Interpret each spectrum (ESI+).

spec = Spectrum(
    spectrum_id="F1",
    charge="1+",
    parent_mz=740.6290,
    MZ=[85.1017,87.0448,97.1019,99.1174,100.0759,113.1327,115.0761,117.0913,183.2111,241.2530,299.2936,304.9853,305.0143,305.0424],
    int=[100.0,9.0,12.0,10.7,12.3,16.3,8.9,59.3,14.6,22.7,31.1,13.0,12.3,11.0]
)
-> Ion formula probably C40H86NO10+. Retention 470 s.
Fragment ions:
  85.1017: C6H13+
  87.0448: C4H7O2+
  97.1019: C7H13+
  99.1174: C7H15+
  113.1327: C8H17+
  115.0761: C6H11O2+
  117.0913: C6H13O2+
  183.2111: C13H27+
  241.2530: C16H33O+
  299.2936: C19H39O2+
Possible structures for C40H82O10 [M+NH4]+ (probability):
  CCCCCCCCCCCCCOCC(C)OCC(C)OCC(C)OCC(C)OCC(C)OCC(C)OCC(C)OCC(C)OCC(C)O (in silico): 13%
  other: 87%

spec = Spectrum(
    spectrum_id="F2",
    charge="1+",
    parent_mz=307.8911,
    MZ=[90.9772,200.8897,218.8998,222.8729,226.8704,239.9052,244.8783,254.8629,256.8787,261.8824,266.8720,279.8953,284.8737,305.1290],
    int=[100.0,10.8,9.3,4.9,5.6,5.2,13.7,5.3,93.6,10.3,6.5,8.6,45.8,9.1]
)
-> Likely inorganic or metal-containing ion. Retention 46 s.

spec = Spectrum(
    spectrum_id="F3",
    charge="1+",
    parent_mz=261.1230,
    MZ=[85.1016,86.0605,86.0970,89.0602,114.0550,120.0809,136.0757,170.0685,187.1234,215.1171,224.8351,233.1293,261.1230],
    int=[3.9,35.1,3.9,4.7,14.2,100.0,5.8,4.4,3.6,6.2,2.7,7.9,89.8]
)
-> Likely cyclo(-L-Phe-D-6-Hyp), O=C1C(Cc2ccccc2)N=C(O)C2(O)CCCN12 or a close isomer (C14H16N2O3, [M+H]+). Retention 413 s.
Fragment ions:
  86.0605: C4H8NO+
  114.0550: C5H8NO2+
  120.0809: C8H10N+
  136.0757: C8H10NO+
  215.1171: C13H15N2O+ (loss of CH2O2)
  233.1293: C13H17N2O2+ (loss of CO)
  261.1230: C14H17N2O3+ precursor
Possible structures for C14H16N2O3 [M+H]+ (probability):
  cyclo(Phe-4-Hyp), O=C1C(Cc2ccccc2)N=C(O)C2CC(O)CN12: 30%
  cyclo(-L-Phe-D-6-Hyp), O=C1C(Cc2ccccc2)N=C(O)C2(O)CCCN12: 22%
  O=C1NC(Cc2ccccc2)C(=O)N2CCC(O)C12: 8%
  3S-hydroxylcyclo(S-Pro-S-Phe), O=C1NC(Cc2ccccc2)C(=O)N2C(O)CCC12: 6%
  other: 34%

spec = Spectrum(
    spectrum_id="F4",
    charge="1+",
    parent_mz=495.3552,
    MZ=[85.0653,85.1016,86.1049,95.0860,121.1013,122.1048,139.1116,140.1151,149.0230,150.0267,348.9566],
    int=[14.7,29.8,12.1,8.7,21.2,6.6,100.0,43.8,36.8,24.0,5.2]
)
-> Ion formula probably C28H48NO6+. What was isolated is the M+1 isotope of that ion. Retention 424 s.

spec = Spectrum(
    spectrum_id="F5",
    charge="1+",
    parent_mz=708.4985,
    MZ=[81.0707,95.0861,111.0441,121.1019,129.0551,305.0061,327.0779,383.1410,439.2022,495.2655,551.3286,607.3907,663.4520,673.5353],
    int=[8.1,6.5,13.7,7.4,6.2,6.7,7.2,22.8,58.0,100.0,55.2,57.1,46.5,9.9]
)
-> Candidate ion formulas, none certain: C40H70NO9+ (93% of fragment height). Low-mass fragments fit 81.0707 C6H9+. Retention 432 s.

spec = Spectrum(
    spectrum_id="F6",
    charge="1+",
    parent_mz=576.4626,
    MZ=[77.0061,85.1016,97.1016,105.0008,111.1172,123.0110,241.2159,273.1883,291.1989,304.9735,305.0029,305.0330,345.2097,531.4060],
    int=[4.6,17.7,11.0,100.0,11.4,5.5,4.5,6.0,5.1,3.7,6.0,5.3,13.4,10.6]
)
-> Ion C32H66NO5S+, likely [M+NH4]+ of C32H62O5S; structure open. Class: Carboxylic acids and derivatives. A better scan would help confirm this. Retention 460 s.
Fragment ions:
  77.0061: C2H5OS+
  85.1016: C6H13+
  97.1016: C7H13+
  105.0008: C3H5O2S+
  111.1172: C8H15+
  123.0110: C3H7O3S+
  241.2159: C15H29O2+
  531.4060: C30H59O5S+ (loss of C2H7N)

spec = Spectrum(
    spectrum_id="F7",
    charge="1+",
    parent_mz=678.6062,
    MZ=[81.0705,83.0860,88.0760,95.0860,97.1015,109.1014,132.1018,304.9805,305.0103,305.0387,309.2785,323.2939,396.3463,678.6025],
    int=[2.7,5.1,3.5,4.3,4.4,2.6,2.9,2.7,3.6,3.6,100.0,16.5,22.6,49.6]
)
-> [M+H]+ of C42H79NO5; a weak lead is CCCCCCCCC=CCCCCCCCC(=O)OCCN(CCO)CCOC(=O)CCCCCCCC=CCCCCCCCC or something close to it. Retention 421 s.
Fragment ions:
  83.0860: C6H11+
  95.0860: C7H11+
  97.1015: C7H13+
  309.2785: C20H37O2+
  323.2939: C21H39O2+
  396.3463: C24H46NO3+
  678.6025: C42H80NO5+ precursor
Possible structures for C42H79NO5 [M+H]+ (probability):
  CCCCCCCCC=CCCCCCCCC(=O)OCCN(CCO)CCOC(=O)CCCCCCCC=CCCCCCCCC: 57%
  other: 43%

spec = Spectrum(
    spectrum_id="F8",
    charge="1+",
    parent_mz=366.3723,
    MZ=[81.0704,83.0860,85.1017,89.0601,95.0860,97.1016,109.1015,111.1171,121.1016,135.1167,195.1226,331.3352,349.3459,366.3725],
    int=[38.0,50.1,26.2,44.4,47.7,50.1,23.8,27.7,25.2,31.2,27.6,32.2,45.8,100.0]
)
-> Tentatively the lipid FA 24:1 amide (C24H47NO, [M+H]+). Retention 410 s.
Fragment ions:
  81.0704: C6H9+
  83.0860: C6H11+
  85.1017: C6H13+
  95.0860: C7H11+
  97.1016: C7H13+
  109.1015: C8H13+
  111.1171: C8H15+
  121.1016: C9H13+
  135.1167: C10H15+
  331.3352: C24H43+ (loss of H2O + NH3)
  349.3459: C24H45O+ (loss of NH3)
  366.3725: C24H48NO+ precursor

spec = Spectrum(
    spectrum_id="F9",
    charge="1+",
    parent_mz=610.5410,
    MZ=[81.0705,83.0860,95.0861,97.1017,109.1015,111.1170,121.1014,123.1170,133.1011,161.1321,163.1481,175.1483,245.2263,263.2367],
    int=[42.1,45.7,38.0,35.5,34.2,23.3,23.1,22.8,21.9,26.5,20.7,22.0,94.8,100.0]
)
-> Candidate ion formulas, none certain: C37H72NO5+ (100% of fragment height). The first would be C37H68O5 as [M+NH4]+. If C37H72NO5+: assigned ions: 263.2367 C18H31O+, 245.2263 C18H29+, 175.1483 C13H19+, 163.1481 C12H19+, 161.1321 C12H17+, 133.1011 C10H13+, 123.1170 C9H15+, 121.1014 C9H13+, 111.1170 C8H15+, 109.1015 C8H13+, 97.1017 C7H13+, 95.0861 C7H11+, 83.0860 C6H11+, 81.0705 C6H9+. Retention 422 s.

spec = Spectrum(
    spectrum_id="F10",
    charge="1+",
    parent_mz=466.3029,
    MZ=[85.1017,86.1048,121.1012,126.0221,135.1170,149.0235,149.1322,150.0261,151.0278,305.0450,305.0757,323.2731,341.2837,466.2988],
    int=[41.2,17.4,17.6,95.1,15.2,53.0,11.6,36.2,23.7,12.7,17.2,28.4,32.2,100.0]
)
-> Ion formula probably C26H44NO4S+. Another ion of the same compound would help confirm this. Retention 388 s.
Fragment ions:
  85.1017: C6H13+
  121.1012: C9H13+
  126.0221: C2H8NO3S+
  135.1170: C10H15+
  149.0235: C8H5O3+
  149.1322: C11H17+
  323.2731: C24H35+
  341.2837: C24H37O+
  466.2988: C26H44NO4S+ precursor

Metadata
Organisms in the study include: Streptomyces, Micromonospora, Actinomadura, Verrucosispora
MS platform: Q Exactive
Study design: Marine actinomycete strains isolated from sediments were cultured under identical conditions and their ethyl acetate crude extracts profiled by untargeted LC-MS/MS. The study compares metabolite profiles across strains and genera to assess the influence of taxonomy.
Strain: PTE-022
Method: Q Exactive, C18, positive mode
Time: 7 days
Extract: ethyl acetate
Material: bacterial culture crude extract
Medium: medium A1
Dataset: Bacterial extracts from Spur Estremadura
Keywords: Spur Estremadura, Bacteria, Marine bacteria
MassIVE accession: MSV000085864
